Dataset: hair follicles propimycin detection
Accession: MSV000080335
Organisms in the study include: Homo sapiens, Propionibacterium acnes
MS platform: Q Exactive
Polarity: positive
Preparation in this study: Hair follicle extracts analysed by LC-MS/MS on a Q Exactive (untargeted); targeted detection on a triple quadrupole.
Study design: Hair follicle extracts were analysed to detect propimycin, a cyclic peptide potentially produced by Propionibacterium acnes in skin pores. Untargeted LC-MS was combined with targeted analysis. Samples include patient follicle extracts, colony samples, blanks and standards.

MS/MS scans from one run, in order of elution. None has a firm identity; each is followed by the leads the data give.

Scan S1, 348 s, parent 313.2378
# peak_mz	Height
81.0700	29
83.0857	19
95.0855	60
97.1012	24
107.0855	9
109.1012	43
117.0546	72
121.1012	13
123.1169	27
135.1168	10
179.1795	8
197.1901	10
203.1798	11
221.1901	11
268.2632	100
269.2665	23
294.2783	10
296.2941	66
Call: Tentative composition C18H33O4+. This scan alone may not settle the call.
Fragment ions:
221.1901 C15H25O+ (C3H8O3 lost)
203.1798 C15H23+
197.1901 C13H25O+
179.1795 C13H23+
117.0546 C5H9O3+
109.1012 C8H13+
107.0855 C8H11+
97.1012 C7H13+
95.0855 C7H11+
83.0857 C6H11+
81.0700 C6H9+

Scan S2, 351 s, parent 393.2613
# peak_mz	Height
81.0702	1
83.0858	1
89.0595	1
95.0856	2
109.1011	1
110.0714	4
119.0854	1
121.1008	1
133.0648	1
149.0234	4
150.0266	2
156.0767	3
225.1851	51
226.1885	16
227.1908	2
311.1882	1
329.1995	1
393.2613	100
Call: Tentative composition C21H38NaO5+. This ion alone may not settle the call.
Fragment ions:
393.2613 precursor
225.1851 C14H25O2+

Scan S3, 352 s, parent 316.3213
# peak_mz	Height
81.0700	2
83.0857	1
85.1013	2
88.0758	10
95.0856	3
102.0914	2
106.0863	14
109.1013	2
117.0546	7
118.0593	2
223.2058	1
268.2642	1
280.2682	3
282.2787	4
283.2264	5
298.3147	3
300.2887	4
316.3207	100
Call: Tentative composition C19H42NO2+.
Possible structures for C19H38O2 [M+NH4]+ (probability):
FA 19:0, CCCCCCCCCCCCCCCCCCC(=O)O, p=30%
Methyl stearate, CCCCCCCCCCCCCCCCCC(=O)OC, p=21%
something else, p=49%
Fragment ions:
316.3207 precursor
300.2887 C18H38NO2+ (CH4 lost)
282.2787 C18H36NO+ (CH6O lost)
268.2642 C17H34NO+ (C2H8O lost)
109.1013 C8H13+
106.0863 C4H12NO2+
102.0914 C5H12NO+
95.0856 C7H11+
88.0758 C4H10NO+
85.1013 C6H13+
83.0857 C6H11+
81.0700 C6H9+

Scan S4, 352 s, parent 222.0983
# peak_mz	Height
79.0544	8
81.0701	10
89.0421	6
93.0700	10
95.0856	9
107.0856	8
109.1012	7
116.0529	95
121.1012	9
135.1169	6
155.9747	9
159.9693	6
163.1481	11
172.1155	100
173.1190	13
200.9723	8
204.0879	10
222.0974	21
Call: Tentative composition C9H20NOS2+. The call may need more than this one scan.
Possible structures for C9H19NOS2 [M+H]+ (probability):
hydroxy N,N-dibutylcarbamodithioate, CCCCN(CCCC)C(=S)SO, p=42%
something else, p=58%
Fragment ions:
222.0974 precursor
204.0879 C9H18NS2+ (H2O lost)
172.1155 C9H18NS+ (H2OS lost)
116.0529 C5H10NS+
109.1012 C8H13+
107.0856 C8H11+
95.0856 C7H11+
93.0700 C7H9+
89.0421 C4H9S+
81.0701 C6H9+
79.0544 C6H7+

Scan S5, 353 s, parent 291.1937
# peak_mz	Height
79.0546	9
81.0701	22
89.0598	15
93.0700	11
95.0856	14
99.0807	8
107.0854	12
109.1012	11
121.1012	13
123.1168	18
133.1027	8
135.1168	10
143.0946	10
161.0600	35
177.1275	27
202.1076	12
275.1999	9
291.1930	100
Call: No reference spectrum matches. No formula scored well. Small ions: 109.1012 C8H13+, 107.0854 C8H11+, 99.0807 C6H11O+, 95.0856 C7H11+, 93.0700 C7H9+, 89.0598 C4H9O2+, 81.0701 C6H9+, 79.0546 C6H7+. Often a marker: 89.0598 (polyethylene glycol unit); isomers are possible.

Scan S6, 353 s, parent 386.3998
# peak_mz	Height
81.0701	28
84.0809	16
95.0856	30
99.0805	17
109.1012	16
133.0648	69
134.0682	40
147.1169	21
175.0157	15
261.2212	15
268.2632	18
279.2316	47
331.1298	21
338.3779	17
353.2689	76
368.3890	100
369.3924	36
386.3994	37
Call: C24H52NO2+; most likely C24H51NO2 as [M+H]+. No structure assigned.

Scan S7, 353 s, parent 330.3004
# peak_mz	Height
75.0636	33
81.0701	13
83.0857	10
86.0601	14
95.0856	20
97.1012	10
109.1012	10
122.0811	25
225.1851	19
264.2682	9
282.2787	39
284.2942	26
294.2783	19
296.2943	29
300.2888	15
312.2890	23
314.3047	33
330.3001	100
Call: Tentative composition C19H40NO3+.
Fragment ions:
330.3001 precursor
312.2890 C19H38NO2+ (H2O lost)
300.2888 C18H38NO2+ (CH2O lost)
294.2783 C19H36NO+ (2 H2O lost)
284.2942 C18H38NO+ (CH2O2 lost)
282.2787 C18H36NO+ (CH4O2 lost)
264.2682 C18H34N+ (CH6O3 lost)
122.0811 C4H12NO3+
109.1012 C8H13+
97.1012 C7H13+
95.0856 C7H11+
86.0601 C4H8NO+
83.0857 C6H11+
81.0701 C6H9+

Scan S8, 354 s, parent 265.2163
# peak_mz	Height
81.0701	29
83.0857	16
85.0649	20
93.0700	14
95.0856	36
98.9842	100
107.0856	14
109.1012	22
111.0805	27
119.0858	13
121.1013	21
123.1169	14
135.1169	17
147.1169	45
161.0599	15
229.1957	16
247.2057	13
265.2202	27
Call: Ion formula C17H29O2+; adduct and structure open.
Fragment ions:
247.2057 C17H27O+ (H2O lost)
229.1957 C17H25+ (2 H2O lost)
147.1169 C11H15+
119.0858 C9H11+
111.0805 C7H11O+
109.1012 C8H13+
107.0856 C8H11+
95.0856 C7H11+
93.0700 C7H9+
85.0649 C5H9O+
83.0857 C6H11+
81.0701 C6H9+

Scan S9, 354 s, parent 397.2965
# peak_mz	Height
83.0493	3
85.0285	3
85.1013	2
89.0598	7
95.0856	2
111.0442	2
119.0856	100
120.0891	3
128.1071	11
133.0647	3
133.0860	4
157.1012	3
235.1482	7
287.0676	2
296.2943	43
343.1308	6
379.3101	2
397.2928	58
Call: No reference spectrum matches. No formula scored well. Small ions: 119.0856 C9H11+, 89.0598 C4H9O2+.

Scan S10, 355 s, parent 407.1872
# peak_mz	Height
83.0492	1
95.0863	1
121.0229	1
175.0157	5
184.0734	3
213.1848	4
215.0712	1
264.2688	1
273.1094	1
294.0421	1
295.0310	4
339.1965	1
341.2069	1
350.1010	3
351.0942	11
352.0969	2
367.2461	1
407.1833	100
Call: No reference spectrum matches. No formula scored well. Small ions: 95.0863 C7H11+.

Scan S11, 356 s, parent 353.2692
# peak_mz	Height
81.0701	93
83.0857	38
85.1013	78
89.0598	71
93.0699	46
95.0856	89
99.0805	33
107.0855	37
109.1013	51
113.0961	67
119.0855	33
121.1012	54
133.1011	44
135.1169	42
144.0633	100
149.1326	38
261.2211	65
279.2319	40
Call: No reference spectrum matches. No formula scored well. Small ions: 149.1326 C11H17+, 133.1011 C10H13+, 119.0855 C9H11+, 109.1013 C8H13+, 107.0855 C8H11+, 95.0856 C7H11+, 93.0699 C7H9+, 89.0598 C4H9O2+, 85.1013 C6H13+, 83.0857 C6H11+, 81.0701 C6H9+. Often a marker: 89.0598 (polyethylene glycol unit); isomers are possible.

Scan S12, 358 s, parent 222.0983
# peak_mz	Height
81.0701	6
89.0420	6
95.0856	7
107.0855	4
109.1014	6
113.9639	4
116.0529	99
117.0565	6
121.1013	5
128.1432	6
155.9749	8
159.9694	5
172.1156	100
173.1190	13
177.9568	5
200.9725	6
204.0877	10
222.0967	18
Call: Tentative composition C9H20NOS2+. The call may need more than this one scan.
Possible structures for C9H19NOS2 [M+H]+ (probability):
hydroxy N,N-dibutylcarbamodithioate, CCCCN(CCCC)C(=S)SO, p=42%
something else, p=58%
Fragment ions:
222.0967 precursor
204.0877 C9H18NS2+ (H2O lost)
172.1156 C9H18NS+ (H2OS lost)
128.1432 C8H18N+ (CH2OS2 lost)
116.0529 C5H10NS+
109.1014 C8H13+
107.0855 C8H11+
95.0856 C7H11+
89.0420 C4H9S+
81.0701 C6H9+

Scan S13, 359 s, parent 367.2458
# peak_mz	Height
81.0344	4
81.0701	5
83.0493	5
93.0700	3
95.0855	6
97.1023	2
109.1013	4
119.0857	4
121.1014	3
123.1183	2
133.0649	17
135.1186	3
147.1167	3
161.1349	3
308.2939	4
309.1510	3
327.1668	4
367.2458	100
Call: Tentative composition C19H36NaO5+. This scan alone may not settle the call.
Fragment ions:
367.2458 precursor
147.1167 C11H15+
133.0649 C9H9O+
119.0857 C9H11+
109.1013 C8H13+
95.0855 C7H11+
93.0700 C7H9+
83.0493 C5H7O+
81.0701 C6H9+
81.0344 C5H5O+

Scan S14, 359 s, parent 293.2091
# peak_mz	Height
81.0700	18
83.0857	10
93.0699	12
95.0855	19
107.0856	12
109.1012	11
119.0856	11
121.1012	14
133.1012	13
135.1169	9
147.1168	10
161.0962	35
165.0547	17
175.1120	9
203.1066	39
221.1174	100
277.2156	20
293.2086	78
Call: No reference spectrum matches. No formula scored well. Small ions: 147.1168 C11H15+, 109.1012 C8H13+, 95.0855 C7H11+, 93.0699 C7H9+, 83.0857 C6H11+, 81.0700 C6H9+.

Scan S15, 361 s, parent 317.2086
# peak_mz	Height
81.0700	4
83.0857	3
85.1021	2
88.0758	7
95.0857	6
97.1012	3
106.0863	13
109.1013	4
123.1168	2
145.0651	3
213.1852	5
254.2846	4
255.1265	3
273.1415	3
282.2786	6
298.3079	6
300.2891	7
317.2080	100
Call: Tentative composition C18H30NaO3+. This scan alone may not settle the call.

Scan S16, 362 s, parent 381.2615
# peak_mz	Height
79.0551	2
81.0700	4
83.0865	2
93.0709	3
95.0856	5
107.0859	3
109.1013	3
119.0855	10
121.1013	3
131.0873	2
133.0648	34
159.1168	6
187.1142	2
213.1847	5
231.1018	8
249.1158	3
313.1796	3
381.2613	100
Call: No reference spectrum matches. Candidate ion formulas, none certain: C22H37O5+ (score 0.15, explains 67%). Small ions: 159.1168 C12H15+, 119.0855 C9H11+, 109.1013 C8H13+, 107.0859 C8H11+, 95.0856 C7H11+, 93.0709 C7H9+, 83.0865 C6H11+, 81.0700 C6H9+, 79.0551 C6H7+.

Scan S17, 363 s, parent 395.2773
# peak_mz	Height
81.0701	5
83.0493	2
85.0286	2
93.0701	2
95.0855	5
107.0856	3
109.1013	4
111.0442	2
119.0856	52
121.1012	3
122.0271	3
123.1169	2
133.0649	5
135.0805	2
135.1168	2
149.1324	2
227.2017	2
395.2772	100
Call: Tentative composition C21H40NaO5+.
Fragment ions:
395.2772 precursor
133.0649 C9H9O+
119.0856 C9H11+
111.0442 C6H7O2+
109.1013 C8H13+
107.0856 C8H11+
95.0855 C7H11+
85.0286 C4H5O2+
81.0701 C6H9+

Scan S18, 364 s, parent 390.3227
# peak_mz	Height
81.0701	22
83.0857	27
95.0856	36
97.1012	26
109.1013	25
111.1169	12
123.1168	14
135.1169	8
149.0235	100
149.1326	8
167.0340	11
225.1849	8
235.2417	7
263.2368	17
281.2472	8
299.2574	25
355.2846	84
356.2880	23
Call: C21H44NO5+; most likely C21H40O5 as [M+NH4]+. No structure assigned.
Fragment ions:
355.2846 C21H39O4+ (H2O + NH3 lost)
299.2574 C18H35O3+ (C3H9NO2 lost)
281.2472 C18H33O2+
263.2368 C18H31O+
149.1326 C11H17+
111.1169 C8H15+
109.1013 C8H13+
97.1012 C7H13+
95.0856 C7H11+
83.0857 C6H11+
81.0701 C6H9+

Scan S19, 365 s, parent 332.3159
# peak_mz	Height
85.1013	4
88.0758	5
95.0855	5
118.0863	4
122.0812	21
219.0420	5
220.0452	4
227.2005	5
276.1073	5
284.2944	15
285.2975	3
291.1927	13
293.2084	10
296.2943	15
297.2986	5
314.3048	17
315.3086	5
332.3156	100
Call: Tentative composition C19H42NO3+.
Fragment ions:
332.3156 precursor
314.3048 C19H40NO2+ (H2O lost)
296.2943 C19H38NO+ (2 H2O lost)
284.2944 C18H38NO+ (CH4O2 lost)
122.0812 C4H12NO3+
118.0863 C5H12NO2+
95.0855 C7H11+
88.0758 C4H10NO+
85.1013 C6H13+

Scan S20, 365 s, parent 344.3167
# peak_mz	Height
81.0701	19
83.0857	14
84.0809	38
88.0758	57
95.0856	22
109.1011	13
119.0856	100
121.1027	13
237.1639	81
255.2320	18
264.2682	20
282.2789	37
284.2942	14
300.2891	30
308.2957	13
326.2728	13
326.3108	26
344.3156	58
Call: Tentative composition C20H42NO3+.
Fragment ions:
344.3156 precursor
308.2957 C20H38NO+ (2 H2O lost)
300.2891 C18H38NO2+ (C2H4O lost)
284.2942 C18H38NO+ (C2H4O2 lost)
282.2789 C18H36NO+ (C2H6O2 lost)
264.2682 C18H34N+ (C2H8O3 lost)
255.2320 C16H31O2+ (C4H11NO lost)
119.0856 C9H11+
109.1011 C8H13+
95.0856 C7H11+
88.0758 C4H10NO+
84.0809 C5H10N+
83.0857 C6H11+
81.0701 C6H9+

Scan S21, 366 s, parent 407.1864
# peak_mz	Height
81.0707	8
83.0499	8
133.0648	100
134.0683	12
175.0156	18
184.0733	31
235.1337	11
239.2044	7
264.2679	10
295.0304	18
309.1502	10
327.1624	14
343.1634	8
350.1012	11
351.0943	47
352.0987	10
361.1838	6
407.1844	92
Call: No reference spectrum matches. No formula scored well. Small ions: 83.0499 C5H7O+, 81.0707 C6H9+.

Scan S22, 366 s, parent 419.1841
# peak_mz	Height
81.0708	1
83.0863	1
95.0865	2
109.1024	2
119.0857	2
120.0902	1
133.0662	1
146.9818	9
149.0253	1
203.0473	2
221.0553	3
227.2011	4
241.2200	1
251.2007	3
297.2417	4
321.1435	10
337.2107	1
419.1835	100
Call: Tentative composition C24H28NaO5+. This ion alone may not settle the call.

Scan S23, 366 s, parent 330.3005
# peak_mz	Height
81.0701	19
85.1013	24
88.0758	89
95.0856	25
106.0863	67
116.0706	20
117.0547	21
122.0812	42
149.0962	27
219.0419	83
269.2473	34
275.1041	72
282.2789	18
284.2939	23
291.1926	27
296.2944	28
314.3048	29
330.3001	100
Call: C19H40NO3+; most likely C19H39NO3 as [M+H]+. No structure assigned. This scan alone may not settle the call.
Fragment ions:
330.3001 precursor
284.2939 C18H38NO+ (CH2O2 lost)
282.2789 C18H36NO+ (CH4O2 lost)
269.2473 C17H33O2+ (C2H7NO lost)
149.0962 C10H13O+
122.0812 C4H12NO3+
117.0547 C5H9O3+
116.0706 C5H10NO2+
106.0863 C4H12NO2+
95.0856 C7H11+
88.0758 C4H10NO+
85.1013 C6H13+
81.0701 C6H9+

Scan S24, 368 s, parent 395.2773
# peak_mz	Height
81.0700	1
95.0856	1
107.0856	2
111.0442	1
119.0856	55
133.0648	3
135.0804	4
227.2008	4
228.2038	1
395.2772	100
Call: A weak lead: MG 18:1;O, C21H40O5, [M+Na]+. This ion alone may not settle the call.
Fragment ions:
395.2772 precursor
227.2008 C14H27O2+
135.0804 C9H11O+
133.0648 C9H9O+
119.0856 C9H11+
107.0856 C8H11+

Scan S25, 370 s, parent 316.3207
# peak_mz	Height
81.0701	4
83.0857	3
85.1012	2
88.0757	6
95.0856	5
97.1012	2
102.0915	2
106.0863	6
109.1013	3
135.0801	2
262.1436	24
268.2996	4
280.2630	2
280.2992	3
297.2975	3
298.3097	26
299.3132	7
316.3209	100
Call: Tentative composition C19H42NO2+. This scan alone may not settle the call.
Fragment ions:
316.3209 precursor
298.3097 C19H40NO+ (H2O lost)
280.2992 C19H38N+ (2 H2O lost)
268.2996 C18H38N+ (CH4O2 lost)
109.1013 C8H13+
106.0863 C4H12NO2+
102.0915 C5H12NO+
97.1012 C7H13+
95.0856 C7H11+
88.0757 C4H10NO+
85.1012 C6H13+
83.0857 C6H11+
81.0701 C6H9+
